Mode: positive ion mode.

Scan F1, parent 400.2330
57.0706[9] (C4H9+), 74.0970[100] (C4H12N+), 88.1129[2], 112.0757[3]
170.1539[7] (C10H20NO+), 198.1487[18] (C11H20NO2+), 240.1222[9], 301.1406[2]
319.1555[4], 327.2279[12], 347.1475[3], 365.1601[3]
Assignment: Tentative composition C20H34NO7+. Another ion of the same compound would help confirm this. (p = 0.73). RT = 5.1 min

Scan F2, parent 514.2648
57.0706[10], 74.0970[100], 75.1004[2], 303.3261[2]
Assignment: Small ions: 74.0970 C4H12N+. Candidate ion formulas, none certain: C25H40NO10+ (score 0.47, explains 57%). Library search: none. RT = 5.4 min

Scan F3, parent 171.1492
55.0549[11] (C4H7+), 72.0450[82] (C3H6NO+), 83.0860[24] (C6H11+), 88.9083[4]
88.9528[2], 89.0714[100] (C3H9N2O+), 111.0440[3], 128.0622[5]
129.0699[2], 129.9347[4], 129.9518[2], 143.0854[12]
147.9454[9], 148.0564[2], 148.9770[9], 156.0935[14]
171.1492[78] (C9H19N2O+ precursor)
Assignment: Tentatively 3-Cyclohexyl-1,1-dimethylurea, CN(C)C(=O)NC1CCCCC1 (C9H18N2O, [M+H]+). (p = 0.55). RT = 5.1 min.
Ranked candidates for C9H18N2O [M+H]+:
- 55% 3-Cyclohexyl-1,1-dimethylurea, CN(C)C(=O)NC1CCCCC1
- 45% something else

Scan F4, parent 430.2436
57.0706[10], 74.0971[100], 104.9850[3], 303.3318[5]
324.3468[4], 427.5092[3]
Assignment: Small ions: 74.0971 C4H12N+. Candidate ion formulas, none certain: C21H36NO8+ (score 0.37, explains 48%). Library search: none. RT = 5.4 min

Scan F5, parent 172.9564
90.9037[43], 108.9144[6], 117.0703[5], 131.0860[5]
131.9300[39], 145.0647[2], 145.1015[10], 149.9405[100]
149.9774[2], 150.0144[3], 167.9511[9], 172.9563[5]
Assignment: Reads as inorganic or metal-containing ion. (p = 0.80). RT = 5.3 min

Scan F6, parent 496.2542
57.0706[11] (C4H9+), 74.0970[100] (C4H12N+), 75.1002[2], 218.0287[11]
254.0210[2], 303.3311[3]
Assignment: Tentative composition C25H38NO9+. Class: Carboxylic acids and derivatives. (p = 0.64). RT = 5.1 min

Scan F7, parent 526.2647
57.0706[12] (C4H9+), 74.0971[100] (C4H12N+), 111.1330[2], 358.8703[2]
Assignment: Tentative composition C26H40NO10+. (p = 0.52). RT = 5.3 min.
Ranked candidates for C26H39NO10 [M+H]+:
- 10% CCC(C)NC(Cc1ccc(OC(=O)OC(C)C)c(OC(=O)OC(C)C)c1)(OC(=O)C(C)CC)C(=O)O
- 90% something else

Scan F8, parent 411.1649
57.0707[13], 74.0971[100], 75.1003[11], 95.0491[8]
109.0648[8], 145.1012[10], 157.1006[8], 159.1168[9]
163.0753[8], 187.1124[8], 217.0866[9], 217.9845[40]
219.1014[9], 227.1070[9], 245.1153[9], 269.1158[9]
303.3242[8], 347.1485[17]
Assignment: Tentative composition C20H27O9+. Some main peaks are unassigned, so the spectrum may be mixed. RT = 5.2 min

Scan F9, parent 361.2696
57.0706[8] (C4H9+), 69.0705[5] (C5H9+), 74.0970[100] (C4H12N+), 96.0812[16] (C6H10N+)
111.0441[6] (C6H7O2+), 114.0916[50] (C6H12NO+), 129.0909[10] (C7H13O2+), 146.1172[8] (C7H16NO2+)
171.1165[4] (C13H15+), 206.1179[12], 224.1282[24], 228.1592[8] (C12H22NO3+)
241.1215[5], 255.1368[4], 256.1544[29], 269.1539[7]
288.1808[16] (C14H26NO5+), 297.1483[6]
Assignment: Tentative composition C18H37N2O5+. Another ion of the same compound would help confirm this. (p = 0.58). RT = 5.4 min

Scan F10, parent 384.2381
57.0342[4] (C3H5O+), 57.0705[9] (C4H9+), 59.0498[65] (C3H7O+), 74.0970[100] (C4H12N+)
99.0810[3], 117.0912[14] (C6H13O2+), 175.1311[3], 231.1380[3]
257.1517[3], 349.1244[2], 384.2413[3] (C20H34NO6+ precursor)
Assignment: Tentative composition C20H34NO6+. (p = 0.50). RT = 5.4 min

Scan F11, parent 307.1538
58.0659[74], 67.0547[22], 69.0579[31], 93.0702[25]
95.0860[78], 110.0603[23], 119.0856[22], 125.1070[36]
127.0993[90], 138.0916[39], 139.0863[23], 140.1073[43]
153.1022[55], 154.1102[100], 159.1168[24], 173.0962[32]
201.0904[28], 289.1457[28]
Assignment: C17H23O5+; most likely C17H22O5 as [M+H]+. No structure assigned. RT = 5.1 min

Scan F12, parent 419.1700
57.0706[28] (C4H9+), 71.0860[41] (C5H11+), 74.0971[100], 85.1016[21] (C6H13+)
93.0705[18] (C7H9+), 145.0654[18] (C10H9O+), 147.0808[18] (C10H11O+), 149.0230[38] (C8H5O3+)
173.0957[19] (C12H13O+), 199.1126[19] (C14H15O+), 211.1117[20] (C15H15O+), 217.0845[21]
225.1270[18], 281.1176[22] (C18H17O3+), 295.1336[17] (C19H19O3+), 309.1480[20]
327.1594[27] (C20H23O4+), 401.1613[19] (C22H25O7+)
Assignment: Tentative composition C22H27O8+. (p = 0.63). RT = 5.1 min

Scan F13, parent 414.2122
57.0705[11] (C4H9+), 59.0497[6] (C3H7O+), 74.0970[100], 89.0602[12] (C4H9O2+)
100.0395[4], 103.0755[4], 147.1009[2], 159.0808[2]
182.1175[5] (C10H16NO2+), 303.3293[4], 305.1374[3], 309.1788[6]
333.1707[2], 379.1338[2]
Assignment: Tentative composition C20H32NO8+. A better scan would help confirm this. (p = 0.79). RT = 5.1 min

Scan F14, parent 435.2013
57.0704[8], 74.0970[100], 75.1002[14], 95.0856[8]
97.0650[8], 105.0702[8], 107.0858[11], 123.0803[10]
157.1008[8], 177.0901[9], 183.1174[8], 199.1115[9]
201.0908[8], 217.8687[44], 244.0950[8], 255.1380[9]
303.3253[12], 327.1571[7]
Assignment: Tentative composition C23H31O8+. A better scan would help confirm this. Some main peaks are unassigned, so the spectrum may be mixed. RT = 5.3 min

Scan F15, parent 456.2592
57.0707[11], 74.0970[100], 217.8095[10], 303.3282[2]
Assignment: Small ions: 74.0970 C4H12N+. Candidate ion formulas, none certain: C23H38NO8+ (score 0.57, explains 49%). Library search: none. RT = 5.4 min

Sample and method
Source given for the study: environmental samples
Instrument: Q Exactive
Study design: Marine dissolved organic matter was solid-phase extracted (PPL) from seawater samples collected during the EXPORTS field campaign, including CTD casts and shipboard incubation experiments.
Sample: setting: CTD cast seawater; method: LC-MS/MS positive mode, Q Exactive; material: seawater dissolved organic matter (PPL extract)
Dataset: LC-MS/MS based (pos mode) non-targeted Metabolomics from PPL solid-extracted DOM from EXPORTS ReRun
